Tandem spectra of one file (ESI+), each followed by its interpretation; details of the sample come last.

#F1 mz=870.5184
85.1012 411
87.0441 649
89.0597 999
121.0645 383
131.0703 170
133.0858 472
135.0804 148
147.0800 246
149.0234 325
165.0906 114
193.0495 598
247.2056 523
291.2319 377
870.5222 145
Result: By mass alone: 133.0858 C6H13O3+, 131.0703 C6H11O3+, 89.0597 C4H9O2+, 87.0441 C4H7O2+, 85.1012 C6H13+. No confident formula. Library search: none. RT 6.8 min.

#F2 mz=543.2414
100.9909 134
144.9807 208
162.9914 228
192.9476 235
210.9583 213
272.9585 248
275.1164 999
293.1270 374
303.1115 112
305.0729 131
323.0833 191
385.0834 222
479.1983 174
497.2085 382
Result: No confident formula. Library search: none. RT 5.7 min.

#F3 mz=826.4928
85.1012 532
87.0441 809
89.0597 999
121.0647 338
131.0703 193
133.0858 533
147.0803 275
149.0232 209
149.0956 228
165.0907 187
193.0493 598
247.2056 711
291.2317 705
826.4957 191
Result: By mass alone: 133.0858 C6H13O3+, 131.0703 C6H11O3+, 121.0647 C8H9O+, 89.0597 C4H9O2+, 87.0441 C4H7O2+, 85.1012 C6H13+. No confident formula. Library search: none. RT 6.9 min.

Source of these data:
Species named by the depositors: Homo sapiens
Instrument: Q Exactive
Sample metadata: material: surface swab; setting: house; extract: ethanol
Project: Homechem LCMS data
Accession: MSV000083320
